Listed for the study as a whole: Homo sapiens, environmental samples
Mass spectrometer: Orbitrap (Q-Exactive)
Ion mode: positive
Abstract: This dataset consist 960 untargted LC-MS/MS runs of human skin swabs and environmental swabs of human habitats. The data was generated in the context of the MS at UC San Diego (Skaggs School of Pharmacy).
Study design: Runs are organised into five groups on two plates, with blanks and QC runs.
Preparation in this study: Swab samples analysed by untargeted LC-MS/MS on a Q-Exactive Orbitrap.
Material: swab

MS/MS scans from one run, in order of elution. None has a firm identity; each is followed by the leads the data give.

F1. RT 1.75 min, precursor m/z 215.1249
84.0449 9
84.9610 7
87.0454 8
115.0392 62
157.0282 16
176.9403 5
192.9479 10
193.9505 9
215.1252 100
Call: No formula scored well. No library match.

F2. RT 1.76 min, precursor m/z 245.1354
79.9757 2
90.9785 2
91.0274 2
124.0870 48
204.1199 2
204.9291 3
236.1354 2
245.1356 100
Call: Ion C10H22NaO5+, likely [M+Na]+ of C10H22O5; structure open. Class: Organooxygen compounds. Another ion of the same compound would help confirm this. Confidence 0.73.

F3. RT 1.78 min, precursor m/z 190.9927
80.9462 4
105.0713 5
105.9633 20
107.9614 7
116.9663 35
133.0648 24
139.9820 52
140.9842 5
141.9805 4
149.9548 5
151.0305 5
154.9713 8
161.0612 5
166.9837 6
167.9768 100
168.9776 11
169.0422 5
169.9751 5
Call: Reads as inorganic or metal-containing ion. Confidence 0.80.

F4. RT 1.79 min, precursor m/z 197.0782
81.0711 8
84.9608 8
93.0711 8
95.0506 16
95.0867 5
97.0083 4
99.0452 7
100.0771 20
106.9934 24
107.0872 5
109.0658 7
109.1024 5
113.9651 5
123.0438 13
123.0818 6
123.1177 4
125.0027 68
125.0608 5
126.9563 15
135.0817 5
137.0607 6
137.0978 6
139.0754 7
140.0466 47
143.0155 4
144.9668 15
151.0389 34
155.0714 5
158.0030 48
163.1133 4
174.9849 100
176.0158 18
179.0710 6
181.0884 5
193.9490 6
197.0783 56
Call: Ion formula probably C8H14NaO4+. Much of the strong signal is not assigned to this ion.

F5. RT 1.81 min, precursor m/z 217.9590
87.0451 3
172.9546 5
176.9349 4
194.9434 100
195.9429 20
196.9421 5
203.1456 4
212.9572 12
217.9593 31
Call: Reads as inorganic or metal-containing ion. Confidence 0.80.

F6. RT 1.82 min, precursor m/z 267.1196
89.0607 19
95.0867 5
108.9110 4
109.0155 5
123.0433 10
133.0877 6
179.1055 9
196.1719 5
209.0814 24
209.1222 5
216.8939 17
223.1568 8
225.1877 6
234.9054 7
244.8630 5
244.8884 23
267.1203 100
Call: Ion formula probably C12H20NaO5+. A better scan would help confirm this.

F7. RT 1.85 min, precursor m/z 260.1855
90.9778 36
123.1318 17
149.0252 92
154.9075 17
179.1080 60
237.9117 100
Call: The ion is C13H26NO4+. A better scan would help confirm this. Much of the strong signal is not assigned to this ion.

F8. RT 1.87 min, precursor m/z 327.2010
89.0602 100 C4H9O2+
133.0859 59 C6H13O3+
140.0697 4
177.1134 8 C8H17O4+
211.2555 4
222.2640 4
283.1795 16
289.3503 4
300.8885 4
Call: Tentatively heptaethylene glycol, OCCOCCOCCOCCOCCOCCOCCO (C14H30O8, [M+H]+). Class: Organooxygen compounds. Confidence 0.66.
Candidates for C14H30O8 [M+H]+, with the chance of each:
- heptaethylene glycol, OCCOCCOCCOCCOCCOCCOCCO, p=66%
- something else, p=34%
